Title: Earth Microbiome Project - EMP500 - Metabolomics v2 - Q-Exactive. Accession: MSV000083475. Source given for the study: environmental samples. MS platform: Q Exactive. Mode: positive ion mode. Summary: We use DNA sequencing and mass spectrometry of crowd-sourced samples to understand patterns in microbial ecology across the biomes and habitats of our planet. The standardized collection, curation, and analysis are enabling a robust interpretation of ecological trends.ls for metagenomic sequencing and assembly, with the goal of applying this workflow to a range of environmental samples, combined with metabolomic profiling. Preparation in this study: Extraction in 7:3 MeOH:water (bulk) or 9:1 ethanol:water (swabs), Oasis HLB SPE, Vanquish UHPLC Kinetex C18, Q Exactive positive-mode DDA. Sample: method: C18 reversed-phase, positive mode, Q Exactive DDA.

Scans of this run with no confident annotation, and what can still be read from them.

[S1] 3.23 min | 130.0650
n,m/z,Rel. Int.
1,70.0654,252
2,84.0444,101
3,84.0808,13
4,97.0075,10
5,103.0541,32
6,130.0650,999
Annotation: The ion is C9H8N+.

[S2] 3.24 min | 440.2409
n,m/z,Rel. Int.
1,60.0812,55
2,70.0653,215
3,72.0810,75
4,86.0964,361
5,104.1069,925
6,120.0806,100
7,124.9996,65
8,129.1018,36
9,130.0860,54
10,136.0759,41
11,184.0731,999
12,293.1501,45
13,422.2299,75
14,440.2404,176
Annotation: Tentatively the lipid PC 11:0 (C19H38NO8P, [M+H]+). Estimated probability 0.92.

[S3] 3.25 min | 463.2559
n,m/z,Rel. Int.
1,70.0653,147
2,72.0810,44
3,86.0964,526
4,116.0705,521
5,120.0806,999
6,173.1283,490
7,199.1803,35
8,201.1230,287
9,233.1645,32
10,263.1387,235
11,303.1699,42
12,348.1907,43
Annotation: C23H35N4O6+; most likely C23H34N4O6 as [M+H]+. No structure assigned. Estimated probability 0.75.

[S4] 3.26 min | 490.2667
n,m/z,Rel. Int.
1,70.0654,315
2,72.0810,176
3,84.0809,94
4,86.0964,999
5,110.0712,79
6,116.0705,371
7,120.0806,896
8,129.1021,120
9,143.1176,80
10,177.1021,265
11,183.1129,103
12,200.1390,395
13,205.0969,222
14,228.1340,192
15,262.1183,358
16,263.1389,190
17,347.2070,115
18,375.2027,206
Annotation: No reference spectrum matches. Formula: undetermined. Small ions: 143.1176 C7H15N2O+, 129.1021 C6H13N2O+, 120.0806 C8H10N+, 116.0705 C5H10NO2+, 86.0964 C5H12N+, 84.0809 C5H10N+, 72.0810 C4H10N+, 70.0654 C4H8N+. Often a marker: 120.0806 (phenylalanine immonium), 86.0964 (leucine or isoleucine immonium), 70.0654 (proline immonium); isomers are possible.

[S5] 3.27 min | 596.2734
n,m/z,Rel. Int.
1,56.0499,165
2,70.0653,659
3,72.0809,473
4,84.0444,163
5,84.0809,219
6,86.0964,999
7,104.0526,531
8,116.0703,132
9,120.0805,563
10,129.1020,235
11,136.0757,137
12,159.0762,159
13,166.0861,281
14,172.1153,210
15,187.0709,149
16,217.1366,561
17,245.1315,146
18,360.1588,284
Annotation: C27H42N5O8S+; most likely C27H41N5O8S as [M+H]+. No structure assigned. Likely class: Carboxylic acids and derivatives. A better scan would help confirm this. Estimated probability 0.88.
Candidates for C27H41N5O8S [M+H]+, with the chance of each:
  CSCCC(N)C(=O)NC(CC(C)C)C(=O)NC(CC(=O)O)C(=O)NC(C)C(=O)NC(Cc1ccccc1)C(=O)O (in silico) 0.15
  other 0.85

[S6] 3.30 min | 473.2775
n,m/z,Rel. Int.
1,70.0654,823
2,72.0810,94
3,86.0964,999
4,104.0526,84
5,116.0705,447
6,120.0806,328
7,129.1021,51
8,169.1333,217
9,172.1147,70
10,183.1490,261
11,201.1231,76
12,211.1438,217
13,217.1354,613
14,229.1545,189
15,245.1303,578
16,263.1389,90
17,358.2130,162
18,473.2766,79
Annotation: C25H37N4O5+; most likely C25H36N4O5 as [M+H]+. No structure assigned. A better scan would help confirm this. Estimated probability 0.76.
Candidates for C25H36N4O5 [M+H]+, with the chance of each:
  CCC(C)C(NC(=O)C1CCCN1C(=O)C(Cc1ccccc1)NC(=O)C1CCCN1)C(=O)O (in silico) 0.12
  CC(C)CC(NC(=O)C1CCCN1C(=O)C(Cc1ccccc1)NC(=O)C1CCCN1)C(=O)O (in silico) 0.04
  other 0.84

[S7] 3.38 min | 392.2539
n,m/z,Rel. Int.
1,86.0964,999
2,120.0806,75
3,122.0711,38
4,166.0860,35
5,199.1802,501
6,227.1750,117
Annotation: Tentatively Leu-Leu-Phe, CC(C)CC(N)C(=O)NC(CC(C)C)C(=O)NC(Cc1ccccc1)C(=O)O or a related isomer (C21H33N3O4, [M+H]+). Estimated probability 0.52.
Candidates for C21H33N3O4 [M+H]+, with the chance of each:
  Leu-Leu-Phe, CC(C)CC(N)C(=O)NC(CC(C)C)C(=O)NC(Cc1ccccc1)C(=O)O 0.21
  Ile-Leu-Phe, CCC(C)C(N)C(=O)NC(CC(C)C)C(=O)NC(Cc1ccccc1)C(=O)O 0.05
  Leu-Ile-Phe, CCC(C)C(NC(=O)C(N)CC(C)C)C(=O)NC(Cc1ccccc1)C(=O)O 0.05
  Ile-Ile-Phe, CCC(C)C(N)C(=O)NC(C(=O)NC(Cc1ccccc1)C(=O)O)C(C)CC 0.04
  other 0.65

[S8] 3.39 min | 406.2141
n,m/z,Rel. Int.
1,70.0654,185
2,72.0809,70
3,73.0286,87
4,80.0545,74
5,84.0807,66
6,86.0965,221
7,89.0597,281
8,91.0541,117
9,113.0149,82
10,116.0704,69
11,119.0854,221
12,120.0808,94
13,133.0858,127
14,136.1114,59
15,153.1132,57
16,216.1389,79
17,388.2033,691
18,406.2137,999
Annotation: C23H33ClNO3+; most likely C23H32ClNO3 as [M+H]+. No structure assigned. A better scan would help confirm this. Estimated probability 0.81.
Candidates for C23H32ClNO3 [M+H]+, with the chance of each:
  halichlorine, CC1C=CC(O)C=C(Cl)CCOC(=O)C2=CCC3CCCC4(CCCC14)N3C2 0.15
  other 0.85

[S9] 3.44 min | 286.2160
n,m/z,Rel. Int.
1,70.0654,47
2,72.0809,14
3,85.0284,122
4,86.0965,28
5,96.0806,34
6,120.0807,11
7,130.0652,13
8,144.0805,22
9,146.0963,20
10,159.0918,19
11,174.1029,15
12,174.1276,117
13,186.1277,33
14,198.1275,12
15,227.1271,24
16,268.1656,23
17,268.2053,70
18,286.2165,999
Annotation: Tentative composition C19H28NO+. Estimated probability 0.80.
Candidates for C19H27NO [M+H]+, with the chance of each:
  4-[(E)-1-cyclohexyl-2-pyridin-2-ylethenyl]cyclohexan-1-ol, OC1CCC(C(=Cc2ccccn2)C2CCCCC2)CC1 0.09
  1-cyclopentyl-4-(diethylamino)-1-phenylbut-2-yn-1-ol, CCN(CC)CC#CC(O)(c1ccccc1)C1CCCC1 0.03
  other 0.88

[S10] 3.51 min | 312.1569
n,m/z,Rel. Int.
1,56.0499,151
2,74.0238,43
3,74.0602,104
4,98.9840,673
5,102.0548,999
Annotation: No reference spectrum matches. Tentative formulas, best first: C12H27NO6P+, score 0.19. Small ions: 102.0548 C4H8NO2+, 74.0602 C3H8NO+, 56.0499 C3H6N+.

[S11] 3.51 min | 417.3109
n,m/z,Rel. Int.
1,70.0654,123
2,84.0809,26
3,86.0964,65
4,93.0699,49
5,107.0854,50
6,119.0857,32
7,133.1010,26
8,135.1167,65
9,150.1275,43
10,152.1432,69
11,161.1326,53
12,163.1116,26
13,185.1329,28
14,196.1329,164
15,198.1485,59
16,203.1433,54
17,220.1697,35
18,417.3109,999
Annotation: C25H41N2O3+; most likely C25H40N2O3 as [M+H]+. No structure assigned. Estimated probability 0.87.

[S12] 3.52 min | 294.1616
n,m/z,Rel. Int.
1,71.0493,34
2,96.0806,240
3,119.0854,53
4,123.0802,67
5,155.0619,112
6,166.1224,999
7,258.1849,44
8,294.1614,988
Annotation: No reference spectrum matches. Tentative formulas, best first: C17H25ClNO+, score 0.61; C16H25NO2P+, score 0.13. If right, neutral C17H24ClNO, [M+H]+. Small ions: 166.1224 C10H16NO+, 123.0802 C8H11O+, 119.0854 C9H11+, 96.0806 C6H10N+.

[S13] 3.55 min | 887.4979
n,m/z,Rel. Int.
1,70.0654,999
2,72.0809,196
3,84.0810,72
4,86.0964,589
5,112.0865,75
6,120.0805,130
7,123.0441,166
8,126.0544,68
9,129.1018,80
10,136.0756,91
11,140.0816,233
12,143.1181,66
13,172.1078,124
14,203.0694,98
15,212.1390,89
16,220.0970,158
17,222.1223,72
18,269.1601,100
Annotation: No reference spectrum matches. Formula: undetermined. Small ions: 172.1078 C7H14N3O2+, 140.0816 C6H10N3O+, 136.0756 C8H10NO+, 123.0441 C7H7O2+, 120.0805 C8H10N+, 86.0964 C5H12N+, 72.0809 C4H10N+, 70.0654 C4H8N+. Often a marker: 86.0964 (leucine or isoleucine immonium), 70.0654 (proline immonium); isomers are possible.

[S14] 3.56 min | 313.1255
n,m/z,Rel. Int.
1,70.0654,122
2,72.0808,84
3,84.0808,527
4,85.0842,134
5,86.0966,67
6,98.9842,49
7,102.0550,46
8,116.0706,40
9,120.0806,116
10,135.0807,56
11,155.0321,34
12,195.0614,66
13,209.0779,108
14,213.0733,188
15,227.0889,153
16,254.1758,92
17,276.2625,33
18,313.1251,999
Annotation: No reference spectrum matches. Formula: undetermined. Small ions: 135.0807 C9H11O+, 120.0806 C8H10N+, 116.0706 C5H10NO2+, 102.0550 C4H8NO2+, 86.0966 C5H12N+, 84.0808 C5H10N+, 72.0808 C4H10N+, 70.0654 C4H8N+. Often a marker: 120.0806 (phenylalanine immonium), 84.0808 (lysine or pipecolate immonium), 70.0654 (proline immonium); isomers are possible.

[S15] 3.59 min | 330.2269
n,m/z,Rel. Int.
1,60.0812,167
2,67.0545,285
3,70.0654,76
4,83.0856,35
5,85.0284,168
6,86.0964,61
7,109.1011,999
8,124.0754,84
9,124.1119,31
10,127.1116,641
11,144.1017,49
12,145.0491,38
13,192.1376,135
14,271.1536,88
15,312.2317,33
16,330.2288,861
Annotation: C17H32NO5+; most likely C17H31NO5 as [M+H]+. No structure assigned. Estimated probability 0.88.

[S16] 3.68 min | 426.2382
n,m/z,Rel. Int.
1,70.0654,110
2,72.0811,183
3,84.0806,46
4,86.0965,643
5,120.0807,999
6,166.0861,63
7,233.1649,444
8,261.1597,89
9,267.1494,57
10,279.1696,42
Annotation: Tentatively Leu-Phe-Phe, CC(C)CC(N)C(=O)NC(Cc1ccccc1)C(=O)NC(Cc1ccccc1)C(=O)O or a related isomer (C24H31N3O4, [M+H]+). Likely class: Polypeptides. Estimated probability 0.53.
Candidates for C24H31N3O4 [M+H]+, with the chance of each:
  Phe-Leu-Phe, CC(C)CC(NC(=O)C(N)Cc1ccccc1)C(=O)NC(Cc1ccccc1)C(=O)O 0.25
  Leu-Phe-Phe, CC(C)CC(N)C(=O)NC(Cc1ccccc1)C(=O)NC(Cc1ccccc1)C(=O)O 0.14
  Phe-Phe-Leu, CC(C)CC(NC(=O)C(Cc1ccccc1)NC(=O)C(N)Cc1ccccc1)C(=O)O 0.04
  Phe-Ile-Phe, CCC(C)C(NC(=O)C(N)Cc1ccccc1)C(=O)NC(Cc1ccccc1)C(=O)O 0.03
  other 0.54

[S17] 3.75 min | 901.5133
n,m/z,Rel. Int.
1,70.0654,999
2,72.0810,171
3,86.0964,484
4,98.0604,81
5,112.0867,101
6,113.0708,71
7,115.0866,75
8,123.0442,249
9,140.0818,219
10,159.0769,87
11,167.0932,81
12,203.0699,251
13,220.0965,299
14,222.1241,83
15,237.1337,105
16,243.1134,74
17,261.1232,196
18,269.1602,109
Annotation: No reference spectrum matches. Formula: undetermined. Small ions: 140.0818 C6H10N3O+, 123.0442 C7H7O2+, 115.0866 C5H11N2O+, 112.0867 C5H10N3+, 98.0604 C5H8NO+, 86.0964 C5H12N+, 72.0810 C4H10N+, 70.0654 C4H8N+. Often a marker: 86.0964 (leucine or isoleucine immonium), 70.0654 (proline immonium); isomers are possible.

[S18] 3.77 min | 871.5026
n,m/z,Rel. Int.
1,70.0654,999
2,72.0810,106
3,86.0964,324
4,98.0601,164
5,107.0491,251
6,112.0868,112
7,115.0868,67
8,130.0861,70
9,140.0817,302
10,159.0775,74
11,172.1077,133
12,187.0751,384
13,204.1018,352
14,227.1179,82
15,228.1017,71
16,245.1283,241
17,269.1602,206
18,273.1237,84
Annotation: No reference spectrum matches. Formula: undetermined. Small ions: 172.1077 C7H14N3O2+, 140.0817 C6H10N3O+, 112.0868 C5H10N3+, 107.0491 C7H7O+, 98.0601 C5H8NO+, 86.0964 C5H12N+, 72.0810 C4H10N+, 70.0654 C4H8N+. Often a marker: 86.0964 (leucine or isoleucine immonium), 70.0654 (proline immonium); isomers are possible.

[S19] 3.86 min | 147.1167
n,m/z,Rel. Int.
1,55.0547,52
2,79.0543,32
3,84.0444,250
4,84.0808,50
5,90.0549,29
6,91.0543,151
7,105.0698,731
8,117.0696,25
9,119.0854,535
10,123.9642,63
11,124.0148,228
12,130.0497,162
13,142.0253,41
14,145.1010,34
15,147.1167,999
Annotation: Tentative composition C11H15+. Estimated probability 0.78.

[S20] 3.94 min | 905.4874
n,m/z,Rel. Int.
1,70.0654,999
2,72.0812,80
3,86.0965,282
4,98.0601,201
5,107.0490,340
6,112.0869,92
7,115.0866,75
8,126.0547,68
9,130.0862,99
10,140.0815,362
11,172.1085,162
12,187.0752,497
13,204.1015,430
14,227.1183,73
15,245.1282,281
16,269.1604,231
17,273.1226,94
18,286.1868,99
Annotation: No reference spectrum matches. Formula: undetermined. Small ions: 140.0815 C6H10N3O+, 130.0862 C6H12NO2+, 112.0869 C5H10N3+, 107.0490 C7H7O+, 98.0601 C5H8NO+, 86.0965 C5H12N+, 72.0812 C4H10N+, 70.0654 C4H8N+. Often a marker: 86.0965 (leucine or isoleucine immonium), 70.0654 (proline immonium); isomers are possible.

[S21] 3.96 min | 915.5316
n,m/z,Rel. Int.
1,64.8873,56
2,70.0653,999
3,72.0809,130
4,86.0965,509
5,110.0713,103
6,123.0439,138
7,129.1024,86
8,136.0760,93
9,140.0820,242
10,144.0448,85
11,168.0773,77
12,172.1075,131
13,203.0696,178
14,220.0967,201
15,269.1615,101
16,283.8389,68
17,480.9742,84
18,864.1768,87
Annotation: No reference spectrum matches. Formula: undetermined. Small ions: 172.1075 C7H14N3O2+, 140.0820 C6H10N3O+, 136.0760 C8H10NO+, 123.0439 C7H7O2+, 110.0713 C5H8N3+, 86.0965 C5H12N+, 72.0809 C4H10N+, 70.0653 C4H8N+. Often a marker: 86.0965 (leucine or isoleucine immonium), 70.0653 (proline immonium); isomers are possible.

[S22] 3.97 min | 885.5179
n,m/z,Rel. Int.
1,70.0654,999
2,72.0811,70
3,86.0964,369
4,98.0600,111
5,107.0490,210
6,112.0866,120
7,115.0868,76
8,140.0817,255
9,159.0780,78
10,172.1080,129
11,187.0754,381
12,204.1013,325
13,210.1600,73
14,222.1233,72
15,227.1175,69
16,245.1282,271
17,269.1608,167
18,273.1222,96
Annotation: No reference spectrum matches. Formula: undetermined. Small ions: 172.1080 C7H14N3O2+, 140.0817 C6H10N3O+, 115.0868 C5H11N2O+, 112.0866 C5H10N3+, 107.0490 C7H7O+, 98.0600 C5H8NO+, 86.0964 C5H12N+, 70.0654 C4H8N+. Often a marker: 86.0964 (leucine or isoleucine immonium), 70.0654 (proline immonium); isomers are possible.

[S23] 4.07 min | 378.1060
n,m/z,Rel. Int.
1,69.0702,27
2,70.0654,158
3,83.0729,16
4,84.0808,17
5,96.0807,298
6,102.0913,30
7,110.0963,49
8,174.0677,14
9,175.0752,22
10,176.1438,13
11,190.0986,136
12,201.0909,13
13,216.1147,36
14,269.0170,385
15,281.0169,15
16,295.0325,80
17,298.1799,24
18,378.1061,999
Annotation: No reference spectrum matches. Tentative formulas, best first: C13H21N3O8P+, score 0.37; C19H25BrNO2+, score 0.32; C20H19ClF2NO2+, score 0.25. Small ions: 110.0963 C7H12N+, 102.0913 C5H12NO+, 96.0807 C6H10N+, 70.0654 C4H8N+, 69.0702 C5H9+. Often a marker: 70.0654 (proline immonium); isomers are possible.

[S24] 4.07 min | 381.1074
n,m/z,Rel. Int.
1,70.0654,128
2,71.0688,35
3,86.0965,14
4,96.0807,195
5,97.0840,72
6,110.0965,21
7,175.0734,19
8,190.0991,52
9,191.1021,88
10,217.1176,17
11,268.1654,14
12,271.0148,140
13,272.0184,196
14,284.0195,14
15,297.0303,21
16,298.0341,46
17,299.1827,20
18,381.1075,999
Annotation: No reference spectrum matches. Tentative formulas, best first: C12H21N4O8S+, score 0.30. Small ions: 110.0965 C7H12N+, 96.0807 C6H10N+, 86.0965 C5H12N+, 70.0654 C4H8N+. Often a marker: 70.0654 (proline immonium); isomers are possible.

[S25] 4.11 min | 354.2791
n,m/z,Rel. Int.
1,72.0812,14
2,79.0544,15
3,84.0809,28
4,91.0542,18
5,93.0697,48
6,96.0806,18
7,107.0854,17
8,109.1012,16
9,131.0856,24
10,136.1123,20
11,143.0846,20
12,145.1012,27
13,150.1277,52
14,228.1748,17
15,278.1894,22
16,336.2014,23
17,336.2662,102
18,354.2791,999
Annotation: Tentative composition C24H36NO+. A better scan would help confirm this. Estimated probability 0.80.
Candidates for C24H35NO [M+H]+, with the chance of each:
  CC(C)C(O)(CC#CCN1CC2(C)CC1CC(C)(C)C2)c1ccccc1 0.08
  C=C1CCC2C(C3CC(C)CC13)C2(C(N)C=O)C1C=CC2CCCC2C1 0.05
  CC12CCC(O)CC1CCC1C2CCC23CCCC(=CC#N)C2CCC13 0.04
  CC12CCC(O)CC1CCC1C2CCC2(C)C(c3cccnc3)CCC12 0.03
  other 0.80
